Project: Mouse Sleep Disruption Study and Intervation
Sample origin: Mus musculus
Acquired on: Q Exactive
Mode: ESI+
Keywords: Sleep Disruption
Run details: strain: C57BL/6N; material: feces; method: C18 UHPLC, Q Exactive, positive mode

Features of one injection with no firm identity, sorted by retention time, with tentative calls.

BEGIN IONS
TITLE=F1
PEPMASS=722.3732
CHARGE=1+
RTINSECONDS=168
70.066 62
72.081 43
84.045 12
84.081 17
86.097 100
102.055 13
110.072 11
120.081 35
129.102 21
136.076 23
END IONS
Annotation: Tentative composition C33H52N7O11+. This ion alone may not settle the call. Estimated probability 0.69.
Peaks:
136.076 = C8H10NO+
110.072 = C5H8N3+
102.055 = C4H8NO2+
86.097 = C5H12N+
84.081 = C5H10N+
84.045 = C4H6NO+
72.081 = C4H10N+
70.066 = C4H8N+

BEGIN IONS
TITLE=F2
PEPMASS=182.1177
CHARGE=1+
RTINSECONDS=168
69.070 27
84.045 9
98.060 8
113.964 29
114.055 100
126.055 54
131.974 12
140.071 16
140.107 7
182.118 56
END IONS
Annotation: C10H16NO2+; most likely C10H15NO2 as [M+H]+. No structure assigned. Estimated probability 0.89.
Peaks:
182.118 = precursor
140.107 = C8H14NO+ (C2H2O lost)
140.071 = C7H10NO2+ (C3H6 lost)
126.055 = C6H8NO2+ (C4H8 lost)
114.055 = C5H8NO2+ (C5H8 lost)
98.060 = C5H8NO+ (C5H8O lost)
84.045 = C4H6NO+ (C6H10O lost)
69.070 = C5H9+ (C5H7NO2 lost)

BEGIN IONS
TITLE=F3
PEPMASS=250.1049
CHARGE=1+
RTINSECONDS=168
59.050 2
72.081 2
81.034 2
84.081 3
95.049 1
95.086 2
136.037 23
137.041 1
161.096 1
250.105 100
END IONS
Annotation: C11H17NNaO4+; most likely C11H17NO4 as [M+Na]+. No structure assigned. Estimated probability 0.90.
Peaks:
250.105 = precursor
161.096 = C11H13O+ (H4NNaO3 lost)
136.037 = C5H7NNaO2+ (C6H10O2 lost)
95.086 = C7H11+ (C4H6NNaO4 lost)
95.049 = C6H7O+ (C5H10NNaO3 lost)
84.081 = C5H10N+ (C6H7NaO4 lost)
81.034 = C5H5O+ (C6H12NNaO3 lost)
72.081 = C4H10N+ (C7H7NaO4 lost)
59.050 = C3H7O+ (C8H10NNaO3 lost)

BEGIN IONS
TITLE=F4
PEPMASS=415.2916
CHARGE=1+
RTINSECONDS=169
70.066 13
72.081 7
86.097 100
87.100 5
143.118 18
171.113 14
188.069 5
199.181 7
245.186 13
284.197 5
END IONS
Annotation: [M+H]+ of C20H38N4O5; a weak lead is CC(C)CC(NC(=O)C(CC(C)C)NC(=O)C(NC(=O)C(C)N)C(C)C)C(=O)O or something close to it. Estimated probability 0.51.
Peaks:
284.197 = C14H26N3O3+ (C6H13NO2 lost)
245.186 = C12H25N2O3+ (C8H14N2O2 lost)
199.181 = C11H23N2O+
171.113 = C8H15N2O2+
143.118 = C7H15N2O+
86.097 = C5H12N+
72.081 = C4H10N+
70.066 = C4H8N+

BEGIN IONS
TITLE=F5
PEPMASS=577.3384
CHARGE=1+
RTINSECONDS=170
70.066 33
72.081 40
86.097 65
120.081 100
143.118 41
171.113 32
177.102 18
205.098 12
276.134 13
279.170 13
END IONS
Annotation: C28H45N6O7+; most likely C28H44N6O7 as [M+H]+. No structure assigned. Estimated probability 0.87.
Peaks:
279.170 = C15H23N2O3+
276.134 = C14H18N3O3+
205.098 = C11H13N2O2+
177.102 = C10H13N2O+
171.113 = C8H15N2O2+
143.118 = C7H15N2O+
86.097 = C5H12N+
72.081 = C4H10N+
70.066 = C4H8N+

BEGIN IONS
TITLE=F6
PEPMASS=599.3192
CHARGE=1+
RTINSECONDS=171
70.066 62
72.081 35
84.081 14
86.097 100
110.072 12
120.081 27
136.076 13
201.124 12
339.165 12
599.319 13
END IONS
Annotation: C28H44N6NaO7+; most likely C28H44N6O7 as [M+Na]+. No structure assigned. This scan alone may not settle the call. Estimated probability 0.82.
Peaks:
599.319 = precursor
201.124 = C9H17N2O3+
136.076 = C8H10NO+
110.072 = C5H8N3+
86.097 = C5H12N+
84.081 = C5H10N+
72.081 = C4H10N+
70.066 = C4H8N+

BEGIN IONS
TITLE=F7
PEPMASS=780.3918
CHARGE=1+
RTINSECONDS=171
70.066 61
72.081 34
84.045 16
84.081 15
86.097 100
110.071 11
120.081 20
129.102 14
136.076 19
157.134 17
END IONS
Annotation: Fragments with one fitting formula: 157.134 C8H17N2O+, 136.076 C8H10NO+, 110.071 C5H8N3+, 86.097 C5H12N+, 84.081 C5H10N+, 84.045 C4H6NO+, 72.081 C4H10N+, 70.066 C4H8N+. Often a marker: 136.076 (tyrosine immonium), 86.097 (leucine or isoleucine immonium), 84.045 (glutamate or glutamine fragment); isomers are possible.

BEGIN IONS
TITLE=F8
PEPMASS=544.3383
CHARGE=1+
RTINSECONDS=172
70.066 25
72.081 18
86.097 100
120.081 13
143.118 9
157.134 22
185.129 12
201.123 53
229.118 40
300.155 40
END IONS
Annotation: Tentative composition C25H46N5O8+. Estimated probability 0.69.
Peaks:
300.155 = C13H22N3O5+
229.118 = C10H17N2O4+
201.123 = C9H17N2O3+
185.129 = C9H17N2O2+
157.134 = C8H17N2O+
143.118 = C7H15N2O+
86.097 = C5H12N+
72.081 = C4H10N+
70.066 = C4H8N+

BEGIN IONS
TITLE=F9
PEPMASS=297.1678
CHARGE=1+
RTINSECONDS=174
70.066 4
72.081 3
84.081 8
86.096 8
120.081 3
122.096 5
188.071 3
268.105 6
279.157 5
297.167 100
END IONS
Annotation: Precursor loses H2O to 279.157. Fragments with one fitting formula: 122.096 C8H12N+, 86.096 C5H12N+, 84.081 C5H10N+, 72.081 C4H10N+, 70.066 C4H8N+. Often a marker: 86.096 (leucine or isoleucine immonium), 84.081 (lysine or pipecolate immonium), 70.066 (proline immonium); isomers are possible.

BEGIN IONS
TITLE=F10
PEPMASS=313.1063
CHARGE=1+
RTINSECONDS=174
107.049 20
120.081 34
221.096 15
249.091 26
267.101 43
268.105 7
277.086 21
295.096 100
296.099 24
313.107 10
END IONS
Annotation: Precursor loses H2O to 295.096, 2 H2O to 277.086, CH2O2 to 267.101, CH2O2 + H2O to 249.091. Tentative formulas, best first: C10H21N2O7S+ (score 0.21, explains 78%).

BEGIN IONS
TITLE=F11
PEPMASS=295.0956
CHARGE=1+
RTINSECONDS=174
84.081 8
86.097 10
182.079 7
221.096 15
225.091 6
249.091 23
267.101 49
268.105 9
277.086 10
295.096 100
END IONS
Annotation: Precursor loses H2O to 277.086, CO to 267.101, CH2O2 to 249.091, C2H2O3 to 221.096. Fragments with one fitting formula: 86.097 C5H12N+, 84.081 C5H10N+. Often a marker: 86.097 (leucine or isoleucine immonium), 84.081 (lysine or pipecolate immonium); isomers are possible. Tentative formulas, best first: C13H16ClN4O2+ (score 0.43, explains 82%); C10H19N2O6S+ (score 0.30, explains 82%).

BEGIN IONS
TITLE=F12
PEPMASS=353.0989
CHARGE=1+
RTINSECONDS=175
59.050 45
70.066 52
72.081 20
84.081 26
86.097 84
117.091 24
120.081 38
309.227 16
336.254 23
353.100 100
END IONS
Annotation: Fragments with one fitting formula: 117.091 C6H13O2+, 86.097 C5H12N+, 84.081 C5H10N+, 72.081 C4H10N+, 70.066 C4H8N+, 59.050 C3H7O+. Often a marker: 86.097 (leucine or isoleucine immonium), 84.081 (lysine or pipecolate immonium), 70.066 (proline immonium); isomers are possible. Tentative formulas, best first: C16H21N2O3S2+ (score 0.21, explains 89%); C15H17N2O8+ (score 0.08, explains 87%).

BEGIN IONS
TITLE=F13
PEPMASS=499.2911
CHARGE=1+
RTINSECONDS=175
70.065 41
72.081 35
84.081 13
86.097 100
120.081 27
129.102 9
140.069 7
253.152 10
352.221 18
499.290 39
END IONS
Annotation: Fragments with one fitting formula: 86.097 C5H12N+, 84.081 C5H10N+, 72.081 C4H10N+, 70.065 C4H8N+. Often a marker: 86.097 (leucine or isoleucine immonium), 70.065 (proline immonium); isomers are possible.

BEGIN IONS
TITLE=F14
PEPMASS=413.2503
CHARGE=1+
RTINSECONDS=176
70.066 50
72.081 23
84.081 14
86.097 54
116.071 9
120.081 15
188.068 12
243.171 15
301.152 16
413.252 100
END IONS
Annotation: Fragments with one fitting formula: 116.071 C5H10NO2+, 86.097 C5H12N+, 84.081 C5H10N+, 72.081 C4H10N+, 70.066 C4H8N+. Often a marker: 86.097 (leucine or isoleucine immonium), 84.081 (lysine or pipecolate immonium), 70.066 (proline immonium); isomers are possible.

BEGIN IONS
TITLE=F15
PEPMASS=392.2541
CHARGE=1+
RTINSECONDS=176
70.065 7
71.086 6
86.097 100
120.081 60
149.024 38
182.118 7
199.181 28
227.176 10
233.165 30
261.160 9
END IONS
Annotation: [M+H]+ of C21H33N3O4; a weak lead is Leu-Phe-Ile, CCC(C)C(NC(=O)C(Cc1ccccc1)NC(=O)C(N)CC(C)C)C(=O)O or something close to it. Estimated probability 0.53.
Ranked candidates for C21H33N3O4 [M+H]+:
Ile-Phe-Ile, CCC(C)C(N)C(=O)NC(Cc1ccccc1)C(=O)NC(C(=O)O)C(C)CC: 9%
Leu-Phe-Ile, CCC(C)C(NC(=O)C(Cc1ccccc1)NC(=O)C(N)CC(C)C)C(=O)O: 7%
Leu-Phe-Leu, CC(C)CC(N)C(=O)NC(Cc1ccccc1)C(=O)NC(CC(C)C)C(=O)O: 5%
Ile-Phe-Leu, CCC(C)C(N)C(=O)NC(Cc1ccccc1)C(=O)NC(CC(C)C)C(=O)O: 3%
not listed: 76%
Peaks:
261.160 = C15H21N2O2+ (C6H13NO2 lost)
233.165 = C14H21N2O+ (C7H13NO3 lost)
227.176 = C12H23N2O2+ (C9H11NO2 lost)
199.181 = C11H23N2O+ (C10H11NO3 lost)
182.118 = C10H16NO2+
149.024 = C8H5O3+
86.097 = C5H12N+
71.086 = C5H11+
70.065 = C4H8N+

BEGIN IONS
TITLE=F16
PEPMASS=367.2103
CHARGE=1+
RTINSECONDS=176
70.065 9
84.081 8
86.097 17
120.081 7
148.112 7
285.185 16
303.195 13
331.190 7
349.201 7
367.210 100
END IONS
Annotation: Precursor loses H2O to 349.201, 2 H2O to 331.190, CH2O2 + H2O to 303.195. Fragments with one fitting formula: 148.112 C10H14N+, 86.097 C5H12N+, 84.081 C5H10N+, 70.065 C4H8N+. Often a marker: 86.097 (leucine or isoleucine immonium), 84.081 (lysine or pipecolate immonium), 70.065 (proline immonium); isomers are possible.

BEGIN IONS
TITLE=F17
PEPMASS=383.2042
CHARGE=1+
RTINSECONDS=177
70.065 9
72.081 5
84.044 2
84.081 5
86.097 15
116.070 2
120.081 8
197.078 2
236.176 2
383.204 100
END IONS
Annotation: Fragments with one fitting formula: 116.070 C5H10NO2+, 86.097 C5H12N+, 84.081 C5H10N+, 84.044 C4H6NO+, 72.081 C4H10N+, 70.065 C4H8N+. Often a marker: 86.097 (leucine or isoleucine immonium), 84.081 (lysine or pipecolate immonium), 70.065 (proline immonium); isomers are possible.

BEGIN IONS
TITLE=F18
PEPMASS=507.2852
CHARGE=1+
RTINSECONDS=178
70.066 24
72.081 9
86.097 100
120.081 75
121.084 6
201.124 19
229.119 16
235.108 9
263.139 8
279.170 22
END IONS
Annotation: C25H39N4O7+; most likely C25H38N4O7 as [M+H]+. No structure assigned. Estimated probability 0.80.
Peaks:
279.170 = C15H23N2O3+
263.139 = C14H19N2O3+
235.108 = C12H15N2O3+
229.119 = C10H17N2O4+
201.124 = C9H17N2O3+
86.097 = C5H12N+
72.081 = C4H10N+
70.066 = C4H8N+

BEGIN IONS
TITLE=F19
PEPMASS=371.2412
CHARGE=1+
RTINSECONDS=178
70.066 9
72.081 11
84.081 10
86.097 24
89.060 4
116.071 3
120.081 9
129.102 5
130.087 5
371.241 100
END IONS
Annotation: Fragments with one fitting formula: 116.071 C5H10NO2+, 89.060 C4H9O2+, 86.097 C5H12N+, 84.081 C5H10N+, 72.081 C4H10N+, 70.066 C4H8N+. Often a marker: 89.060 (polyethylene glycol unit), 86.097 (leucine or isoleucine immonium), 84.081 (lysine or pipecolate immonium); isomers are possible.

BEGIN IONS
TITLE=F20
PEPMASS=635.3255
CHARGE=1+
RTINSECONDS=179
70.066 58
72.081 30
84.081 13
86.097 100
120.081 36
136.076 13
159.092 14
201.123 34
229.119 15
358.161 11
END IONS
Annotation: Fragments with one fitting formula: 159.092 C10H11N2+, 86.097 C5H12N+, 84.081 C5H10N+, 72.081 C4H10N+, 70.066 C4H8N+. Often a marker: 86.097 (leucine or isoleucine immonium), 70.066 (proline immonium); isomers are possible.

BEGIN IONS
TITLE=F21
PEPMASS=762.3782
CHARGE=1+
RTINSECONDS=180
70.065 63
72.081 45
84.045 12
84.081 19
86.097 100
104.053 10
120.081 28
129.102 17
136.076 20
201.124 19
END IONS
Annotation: Fragments with one fitting formula: 86.097 C5H12N+, 84.081 C5H10N+, 84.045 C4H6NO+, 72.081 C4H10N+, 70.065 C4H8N+. Often a marker: 86.097 (leucine or isoleucine immonium), 84.081 (lysine or pipecolate immonium), 70.065 (proline immonium); isomers are possible.

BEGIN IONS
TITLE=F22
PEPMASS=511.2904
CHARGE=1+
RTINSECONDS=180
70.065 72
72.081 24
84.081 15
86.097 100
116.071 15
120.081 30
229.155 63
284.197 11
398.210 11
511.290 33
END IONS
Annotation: C26H40N4NaO5+; most likely C26H40N4O5 as [M+Na]+. No structure assigned. This ion alone may not settle the call. Estimated probability 0.87.
Peaks:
511.290 = precursor
284.197 = C14H26N3O3+
229.155 = C11H21N2O3+
116.071 = C5H10NO2+
86.097 = C5H12N+
84.081 = C5H10N+
72.081 = C4H10N+
70.065 = C4H8N+

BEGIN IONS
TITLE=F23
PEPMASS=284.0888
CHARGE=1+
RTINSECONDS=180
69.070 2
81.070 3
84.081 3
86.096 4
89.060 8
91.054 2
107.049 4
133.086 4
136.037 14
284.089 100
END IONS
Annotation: Tentative composition C14H15NNaO4+. Estimated probability 0.56.
Ranked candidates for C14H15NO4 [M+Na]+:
O=C(CCc1ccc(O)cc1)N1CCC2OC2C1=O (in silico): 12%
not listed: 88%
Peaks:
284.089 = precursor
136.037 = C5H7NNaO2+ (C9H8O2 lost)
107.049 = C7H7O+ (C7H8NNaO3 lost)
91.054 = C7H7+ (C7H8NNaO4 lost)
84.081 = C5H10N+
81.070 = C6H9+
69.070 = C5H9+

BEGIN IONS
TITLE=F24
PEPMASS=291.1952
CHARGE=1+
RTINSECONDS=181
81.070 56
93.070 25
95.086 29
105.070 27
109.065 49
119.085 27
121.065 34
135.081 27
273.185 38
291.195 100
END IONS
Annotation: Precursor loses H2O to 273.185. Fragments with one fitting formula: 119.085 C9H11+, 105.070 C8H9+, 95.086 C7H11+, 93.070 C7H9+, 81.070 C6H9+.

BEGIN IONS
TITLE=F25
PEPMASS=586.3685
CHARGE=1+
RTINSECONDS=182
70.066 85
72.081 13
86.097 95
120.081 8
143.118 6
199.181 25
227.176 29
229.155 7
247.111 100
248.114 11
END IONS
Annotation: Fragments with one fitting formula: 86.097 C5H12N+, 72.081 C4H10N+, 70.066 C4H8N+. Often a marker: 86.097 (leucine or isoleucine immonium), 70.066 (proline immonium); isomers are possible. Tentative formulas, best first: C29H52N3O9+ (score 0.13, explains 89%).

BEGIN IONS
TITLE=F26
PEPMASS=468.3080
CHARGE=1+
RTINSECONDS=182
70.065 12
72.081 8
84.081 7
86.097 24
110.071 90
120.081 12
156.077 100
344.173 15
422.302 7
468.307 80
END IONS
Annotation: C24H42N3O6+; most likely C24H41N3O6 as [M+H]+. No structure assigned. This scan alone may not settle the call. Estimated probability 0.79.
Peaks:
468.307 = precursor
422.302 = C23H40N3O4+ (CH2O2 lost)
156.077 = C6H10N3O2+
110.071 = C5H8N3+
86.097 = C5H12N+
84.081 = C5H10N+
72.081 = C4H10N+
70.065 = C4H8N+

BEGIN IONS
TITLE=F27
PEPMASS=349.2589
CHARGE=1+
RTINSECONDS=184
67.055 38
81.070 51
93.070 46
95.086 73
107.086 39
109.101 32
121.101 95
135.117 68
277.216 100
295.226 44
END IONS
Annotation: Precursor loses 3 H2O to 295.226. Fragments with one fitting formula: 135.117 C10H15+, 121.101 C9H13+, 109.101 C8H13+, 107.086 C8H11+, 95.086 C7H11+, 93.070 C7H9+, 81.070 C6H9+, 67.055 C5H7+.

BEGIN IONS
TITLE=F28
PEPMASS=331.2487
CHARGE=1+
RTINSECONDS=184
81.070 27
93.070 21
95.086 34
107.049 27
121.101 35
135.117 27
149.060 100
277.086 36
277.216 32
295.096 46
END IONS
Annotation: Precursor loses 3 H2O to 277.216. Fragments with one fitting formula: 121.101 C9H13+, 95.086 C7H11+, 93.070 C7H9+, 81.070 C6H9+.

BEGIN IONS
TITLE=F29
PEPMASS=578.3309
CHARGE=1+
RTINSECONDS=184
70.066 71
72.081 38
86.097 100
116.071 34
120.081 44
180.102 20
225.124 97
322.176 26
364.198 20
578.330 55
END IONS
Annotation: Fragments with one fitting formula: 116.071 C5H10NO2+, 86.097 C5H12N+, 72.081 C4H10N+, 70.066 C4H8N+. Often a marker: 86.097 (leucine or isoleucine immonium), 70.066 (proline immonium); isomers are possible.

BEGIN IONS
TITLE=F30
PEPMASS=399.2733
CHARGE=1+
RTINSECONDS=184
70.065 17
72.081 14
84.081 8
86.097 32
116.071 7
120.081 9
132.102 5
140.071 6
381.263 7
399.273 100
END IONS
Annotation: Precursor loses H2O to 381.263. Fragments with one fitting formula: 140.071 C7H10NO2+, 116.071 C5H10NO2+, 86.097 C5H12N+, 84.081 C5H10N+, 72.081 C4H10N+, 70.065 C4H8N+. Often a marker: 86.097 (leucine or isoleucine immonium), 84.081 (lysine or pipecolate immonium), 70.065 (proline immonium); isomers are possible.

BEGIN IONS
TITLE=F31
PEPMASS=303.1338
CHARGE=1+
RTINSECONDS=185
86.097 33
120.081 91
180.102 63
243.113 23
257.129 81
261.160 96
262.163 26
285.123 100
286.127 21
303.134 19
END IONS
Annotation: C16H19N2O4+; most likely C16H18N2O4 as [M+H]+. No structure assigned. This scan alone may not settle the call. Estimated probability 0.81.
Peaks:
303.134 = precursor
285.123 = C16H17N2O3+ (H2O lost)
257.129 = C15H17N2O2+ (CH2O2 lost)
243.113 = C14H15N2O2+ (C2H4O2 lost)
180.102 = C10H14NO2+ (C6H5NO2 lost)
86.097 = C5H12N+

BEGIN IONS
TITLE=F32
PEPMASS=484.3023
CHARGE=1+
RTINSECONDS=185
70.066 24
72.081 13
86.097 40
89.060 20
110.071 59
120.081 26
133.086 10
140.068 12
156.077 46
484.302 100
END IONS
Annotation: C24H42N3O7+; most likely C24H41N3O7 as [M+H]+. No structure assigned. This scan alone may not settle the call. Estimated probability 0.75.
Peaks:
484.302 = precursor
156.077 = C6H10N3O2+
110.071 = C5H8N3+
86.097 = C5H12N+
72.081 = C4H10N+
70.066 = C4H8N+

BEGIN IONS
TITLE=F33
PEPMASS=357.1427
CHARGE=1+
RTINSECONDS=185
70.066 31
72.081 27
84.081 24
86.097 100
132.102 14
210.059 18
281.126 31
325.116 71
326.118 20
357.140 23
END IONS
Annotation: Precursor loses CH4O to 325.116. Fragments with one fitting formula: 86.097 C5H12N+, 84.081 C5H10N+, 72.081 C4H10N+, 70.066 C4H8N+. Often a marker: 86.097 (leucine or isoleucine immonium), 84.081 (lysine or pipecolate immonium), 70.066 (proline immonium); isomers are possible.

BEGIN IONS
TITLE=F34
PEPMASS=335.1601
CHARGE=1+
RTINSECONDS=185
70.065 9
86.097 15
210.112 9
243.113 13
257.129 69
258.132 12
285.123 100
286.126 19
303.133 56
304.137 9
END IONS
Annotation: Tentative composition C17H23N2O5+. Estimated probability 0.67.
Peaks:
303.133 = C16H19N2O4+ (CH4O lost)
285.123 = C16H17N2O3+ (CH6O2 lost)
257.129 = C15H17N2O2+ (C2H6O3 lost)
243.113 = C14H15N2O2+ (C3H8O3 lost)
210.112 = C11H16NO3+ (C6H7NO2 lost)
86.097 = C5H12N+
70.065 = C4H8N+
